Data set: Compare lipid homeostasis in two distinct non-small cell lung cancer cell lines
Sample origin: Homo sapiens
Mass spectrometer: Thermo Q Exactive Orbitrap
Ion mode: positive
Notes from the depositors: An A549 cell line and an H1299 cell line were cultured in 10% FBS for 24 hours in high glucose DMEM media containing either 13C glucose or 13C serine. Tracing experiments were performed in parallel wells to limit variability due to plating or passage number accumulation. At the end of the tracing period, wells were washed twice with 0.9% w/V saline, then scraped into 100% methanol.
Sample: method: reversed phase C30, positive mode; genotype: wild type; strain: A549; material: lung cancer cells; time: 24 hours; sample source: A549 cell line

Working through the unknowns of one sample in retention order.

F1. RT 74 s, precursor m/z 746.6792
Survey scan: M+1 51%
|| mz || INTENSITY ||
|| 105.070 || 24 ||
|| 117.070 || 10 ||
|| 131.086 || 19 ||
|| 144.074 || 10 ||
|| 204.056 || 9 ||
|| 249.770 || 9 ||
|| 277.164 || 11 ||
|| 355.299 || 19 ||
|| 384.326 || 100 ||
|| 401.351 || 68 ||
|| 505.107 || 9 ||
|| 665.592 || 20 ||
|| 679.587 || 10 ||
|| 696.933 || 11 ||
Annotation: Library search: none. No confident formula. By mass alone: 131.086 C10H11+, 117.070 C9H9+, 105.070 C8H9+.

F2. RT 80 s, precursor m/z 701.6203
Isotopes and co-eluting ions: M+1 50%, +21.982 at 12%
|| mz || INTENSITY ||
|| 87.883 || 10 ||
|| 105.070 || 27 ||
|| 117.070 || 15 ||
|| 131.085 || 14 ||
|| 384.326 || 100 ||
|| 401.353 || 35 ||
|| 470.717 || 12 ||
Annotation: Tentatively CCCCCCC(O)CCCCCCCCCCC(=O)NCc1cccc(CNC(=O)CCCCCCCCCCC(O)CCCCCC)c1 or a related isomer (C44H80N2O4, [M+H]+). (p = 0.51).
Structure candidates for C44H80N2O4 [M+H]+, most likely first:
CCCCCCC(O)CCCCCCCCCCC(=O)NCc1cccc(CNC(=O)CCCCCCCCCCC(O)CCCCCC)c1 0.51
not listed 0.49
Annotated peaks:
401.353 C26H45N2O+
384.326 C26H42NO+
131.085 C10H11+
117.070 C9H9+
105.070 C8H9+

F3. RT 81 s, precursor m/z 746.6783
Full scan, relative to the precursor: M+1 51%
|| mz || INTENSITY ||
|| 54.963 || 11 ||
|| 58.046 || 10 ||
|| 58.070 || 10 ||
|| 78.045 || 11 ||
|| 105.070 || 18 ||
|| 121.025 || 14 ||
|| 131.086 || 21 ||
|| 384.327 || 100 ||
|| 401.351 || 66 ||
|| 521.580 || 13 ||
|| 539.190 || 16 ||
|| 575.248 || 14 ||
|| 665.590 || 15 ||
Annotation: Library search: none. Formula candidates: C44H93NO5P+ (score 0.23, explains 52%). By mass alone: 131.086 C10H11+, 105.070 C8H9+.

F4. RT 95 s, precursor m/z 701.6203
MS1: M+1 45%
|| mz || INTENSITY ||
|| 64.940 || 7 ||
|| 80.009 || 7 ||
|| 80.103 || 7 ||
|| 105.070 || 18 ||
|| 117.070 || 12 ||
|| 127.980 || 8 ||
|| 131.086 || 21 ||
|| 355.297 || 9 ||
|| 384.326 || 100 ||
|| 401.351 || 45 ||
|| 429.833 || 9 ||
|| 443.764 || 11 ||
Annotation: Tentatively CCCCCCC(O)CCCCCCCCCCC(=O)NCc1cccc(CNC(=O)CCCCCCCCCCC(O)CCCCCC)c1 or a related isomer (C44H80N2O4, [M+H]+). (p = 0.51).
Structure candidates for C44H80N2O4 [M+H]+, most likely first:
CCCCCCC(O)CCCCCCCCCCC(=O)NCc1cccc(CNC(=O)CCCCCCCCCCC(O)CCCCCC)c1 0.51
not listed 0.49
Annotated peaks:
401.351 C26H45N2O+
384.326 C26H42NO+
355.297 C20H39N2O3+
131.086 C10H11+
117.070 C9H9+
105.070 C8H9+

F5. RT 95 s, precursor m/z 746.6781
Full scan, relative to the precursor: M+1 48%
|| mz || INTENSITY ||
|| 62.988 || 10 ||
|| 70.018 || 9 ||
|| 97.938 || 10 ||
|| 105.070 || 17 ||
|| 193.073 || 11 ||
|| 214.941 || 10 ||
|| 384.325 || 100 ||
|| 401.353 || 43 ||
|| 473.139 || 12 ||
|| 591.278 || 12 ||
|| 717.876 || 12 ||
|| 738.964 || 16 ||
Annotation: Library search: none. Formula candidates: C44H93NO5P+ (score 0.33, explains 47%). By mass alone: 105.070 C8H9+.

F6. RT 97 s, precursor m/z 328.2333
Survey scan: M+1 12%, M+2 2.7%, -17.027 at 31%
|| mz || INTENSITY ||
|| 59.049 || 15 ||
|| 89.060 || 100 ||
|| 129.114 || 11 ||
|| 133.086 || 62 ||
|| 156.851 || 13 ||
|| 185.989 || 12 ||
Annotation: Tentatively COCCOCCOCCOCCOCCOCCOC (C14H30O7, [M+NH4]+). Likely class: Organooxygen compounds. (p = 0.56).
Structure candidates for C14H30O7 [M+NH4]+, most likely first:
COCCOCCOCCOCCOCCOCCOC 0.56
not listed 0.44
Annotated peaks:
133.086 C6H13O3+
89.060 C4H9O2+
59.049 C3H7O+

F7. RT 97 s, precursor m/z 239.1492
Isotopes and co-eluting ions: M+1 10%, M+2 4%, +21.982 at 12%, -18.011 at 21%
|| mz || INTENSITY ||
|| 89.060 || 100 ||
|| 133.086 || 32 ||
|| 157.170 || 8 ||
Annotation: Tentative composition C10H23O6+. (p = 0.80).
Structure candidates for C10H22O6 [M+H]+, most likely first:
pentaethylene glycol, OCCOCCOCCOCCOCCO 0.43
not listed 0.57
Annotated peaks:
133.086 C6H13O3+
89.060 C4H9O2+

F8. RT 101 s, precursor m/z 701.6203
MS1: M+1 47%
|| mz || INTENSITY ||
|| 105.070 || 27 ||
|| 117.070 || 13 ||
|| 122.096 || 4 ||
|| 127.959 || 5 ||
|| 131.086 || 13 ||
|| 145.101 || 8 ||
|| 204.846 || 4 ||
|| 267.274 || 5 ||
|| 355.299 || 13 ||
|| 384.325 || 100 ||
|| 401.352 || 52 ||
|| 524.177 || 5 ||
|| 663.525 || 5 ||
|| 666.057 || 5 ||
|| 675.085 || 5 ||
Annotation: Tentatively CCCCCCC(O)CCCCCCCCCCC(=O)NCc1cccc(CNC(=O)CCCCCCCCCCC(O)CCCCCC)c1 or a related isomer (C44H80N2O4, [M+H]+). (p = 0.51).
Structure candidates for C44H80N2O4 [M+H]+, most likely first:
CCCCCCC(O)CCCCCCCCCCC(=O)NCc1cccc(CNC(=O)CCCCCCCCCCC(O)CCCCCC)c1 0.51
not listed 0.49
Annotated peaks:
401.352 C26H45N2O+
384.325 C26H42NO+
355.299 C25H39O+
145.101 C11H13+
131.086 C10H11+
122.096 C8H12N+
117.070 C9H9+
105.070 C8H9+

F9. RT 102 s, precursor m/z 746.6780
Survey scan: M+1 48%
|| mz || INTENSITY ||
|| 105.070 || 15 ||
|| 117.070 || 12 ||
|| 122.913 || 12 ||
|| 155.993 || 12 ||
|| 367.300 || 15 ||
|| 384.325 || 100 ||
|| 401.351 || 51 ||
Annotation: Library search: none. Formula candidates: C44H93NO5P+ (score 0.35, explains 90%). By mass alone: 117.070 C9H9+, 105.070 C8H9+.

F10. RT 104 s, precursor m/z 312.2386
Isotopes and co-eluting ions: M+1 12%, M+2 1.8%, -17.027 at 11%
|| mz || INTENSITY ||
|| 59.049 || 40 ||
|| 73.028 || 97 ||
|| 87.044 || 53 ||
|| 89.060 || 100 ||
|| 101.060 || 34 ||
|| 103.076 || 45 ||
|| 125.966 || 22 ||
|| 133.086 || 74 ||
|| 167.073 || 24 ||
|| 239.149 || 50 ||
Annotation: Tentative composition C14H34NO6+. (p = 0.51).
Annotated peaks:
239.149 C10H23O6+ (C4H11N lost)
133.086 C6H13O3+
103.076 C5H11O2+
101.060 C5H9O2+
89.060 C4H9O2+
87.044 C4H7O2+
73.028 C3H5O2+
59.049 C3H7O+

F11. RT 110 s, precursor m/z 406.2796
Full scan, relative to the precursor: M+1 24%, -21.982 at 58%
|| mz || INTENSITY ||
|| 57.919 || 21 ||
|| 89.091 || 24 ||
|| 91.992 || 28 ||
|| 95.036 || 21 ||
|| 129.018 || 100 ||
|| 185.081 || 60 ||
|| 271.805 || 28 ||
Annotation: Ion formula C20H40NO7+; adduct and structure open. Likely class: Carboxylic acids and derivatives. A better scan would help confirm this. (p = 0.98).
Annotated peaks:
185.081 C9H13O4+
129.018 C5H5O4+

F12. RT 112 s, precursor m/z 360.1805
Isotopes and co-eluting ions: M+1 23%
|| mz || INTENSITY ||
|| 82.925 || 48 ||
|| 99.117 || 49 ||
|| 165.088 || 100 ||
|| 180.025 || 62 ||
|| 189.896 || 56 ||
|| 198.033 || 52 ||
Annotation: Tentative composition C20H26NO5+. A better scan would help confirm this. Much of the strong signal is not assigned to this ion.

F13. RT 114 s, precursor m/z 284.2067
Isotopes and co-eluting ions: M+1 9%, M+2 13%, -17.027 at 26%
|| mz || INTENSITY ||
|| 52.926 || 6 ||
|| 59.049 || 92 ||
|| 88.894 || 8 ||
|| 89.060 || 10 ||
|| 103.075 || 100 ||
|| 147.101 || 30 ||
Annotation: [M+NH4]+ of C12H26O6, probably 2,5,8,11,14,17-Hexaoxaoctadecane, COCCOCCOCCOCCOCCOC. Likely class: Organooxygen compounds. (p = 0.86).
Structure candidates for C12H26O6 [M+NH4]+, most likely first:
2,5,8,11,14,17-Hexaoxaoctadecane, COCCOCCOCCOCCOCCOC 0.86
not listed 0.14
Annotated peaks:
147.101 C7H15O3+ from *CCOCCOCCOC
103.075 C5H11O2+ from *CCOCCOC
89.060 C4H9O2+ from *COCCOC
59.049 C3H7O+

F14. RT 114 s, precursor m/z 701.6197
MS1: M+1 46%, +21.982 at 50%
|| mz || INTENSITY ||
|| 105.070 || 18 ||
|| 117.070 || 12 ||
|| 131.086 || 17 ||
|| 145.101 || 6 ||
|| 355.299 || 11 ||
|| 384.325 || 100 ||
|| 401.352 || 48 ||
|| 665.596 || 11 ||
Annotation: Tentatively CCCCCCC(O)CCCCCCCCCCC(=O)NCc1cccc(CNC(=O)CCCCCCCCCCC(O)CCCCCC)c1 or a related isomer (C44H80N2O4, [M+H]+). Likely class: Fatty Acyls. (p = 0.54).
Structure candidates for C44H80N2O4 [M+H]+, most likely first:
CCCCCCC(O)CCCCCCCCCCC(=O)NCc1cccc(CNC(=O)CCCCCCCCCCC(O)CCCCCC)c1 0.54
not listed 0.46
Annotated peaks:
665.596 C44H77N2O2+ (2 H2O lost)
401.352 C26H45N2O+
384.325 C26H42NO+
355.299 C25H39O+
145.101 C11H13+
131.086 C10H11+
117.070 C9H9+
105.070 C8H9+

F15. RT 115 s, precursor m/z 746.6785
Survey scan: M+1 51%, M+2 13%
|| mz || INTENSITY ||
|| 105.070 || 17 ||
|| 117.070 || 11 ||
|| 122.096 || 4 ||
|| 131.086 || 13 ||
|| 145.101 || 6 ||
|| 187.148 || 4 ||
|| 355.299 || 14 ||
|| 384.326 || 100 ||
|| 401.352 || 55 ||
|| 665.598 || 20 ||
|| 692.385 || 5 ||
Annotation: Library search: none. Formula candidates: C44H93NO5P+ (score 0.42, explains 92%). By mass alone: 145.101 C11H13+, 131.086 C10H11+, 117.070 C9H9+, 105.070 C8H9+.

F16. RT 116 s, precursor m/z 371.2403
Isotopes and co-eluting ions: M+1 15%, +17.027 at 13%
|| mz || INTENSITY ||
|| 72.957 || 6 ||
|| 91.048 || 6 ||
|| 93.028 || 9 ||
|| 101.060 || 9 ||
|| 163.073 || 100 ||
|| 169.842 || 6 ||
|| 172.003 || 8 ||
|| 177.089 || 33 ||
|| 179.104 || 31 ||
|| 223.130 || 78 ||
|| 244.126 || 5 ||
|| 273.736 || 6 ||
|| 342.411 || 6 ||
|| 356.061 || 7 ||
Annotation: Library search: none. Formula candidates: C18H36NaO6+ (score 0.09, explains 59%). By mass alone: 101.060 C5H9O2+.

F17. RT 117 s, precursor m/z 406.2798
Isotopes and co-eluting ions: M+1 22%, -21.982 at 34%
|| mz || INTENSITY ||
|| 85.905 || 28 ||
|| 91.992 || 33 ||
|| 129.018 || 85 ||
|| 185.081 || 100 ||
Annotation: Likely formula C20H36O7 ([M+NH4]+, ion C20H40NO7+). Likely class: Carboxylic acids and derivatives. A better scan would help confirm this. (p = 0.93).
Structure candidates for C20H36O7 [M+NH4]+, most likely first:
CCCCCCOC(=O)C(O)(CC(=O)OCCCC)CC(=O)OCCCC 0.25
CCCCCCOC(=O)CC(O)(CC(=O)OCCCC)C(=O)OCCCC (in silico) 0.13
tributyl 2-ethoxypropane-1,2,3-tricarboxylate, CCCCOC(=O)CC(CC(=O)OCCCC)(OCC)C(=O)OCCCC 0.03
not listed 0.59
Annotated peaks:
185.081 C9H13O4+
129.018 C5H5O4+

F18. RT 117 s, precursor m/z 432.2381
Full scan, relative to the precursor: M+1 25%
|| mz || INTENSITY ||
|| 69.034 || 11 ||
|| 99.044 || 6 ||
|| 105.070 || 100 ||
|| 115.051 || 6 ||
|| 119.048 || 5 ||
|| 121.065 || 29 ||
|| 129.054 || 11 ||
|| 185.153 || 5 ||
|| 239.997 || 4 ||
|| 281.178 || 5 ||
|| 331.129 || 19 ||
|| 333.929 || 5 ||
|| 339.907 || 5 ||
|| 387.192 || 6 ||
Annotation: Tentative composition C24H34NO6+. (p = 0.79).
Structure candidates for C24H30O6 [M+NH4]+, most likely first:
Cc1ccc(C2OC3COC(c4ccc(C(C)C)cc4)OC3C(C(O)CO)O2)cc1 (in silico) 0.11
not listed 0.89
Annotated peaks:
185.153 C11H21O2+
129.054 C6H9O3+
121.065 C8H9O+
119.048 C8H7O+
105.070 C8H9+
99.044 C5H7O2+
69.034 C4H5O+

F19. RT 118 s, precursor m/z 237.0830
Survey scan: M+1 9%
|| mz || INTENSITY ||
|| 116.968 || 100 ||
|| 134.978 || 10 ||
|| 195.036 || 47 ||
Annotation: Likely calcium adduct ion: CaC8H21O3S+. (p = 0.93)
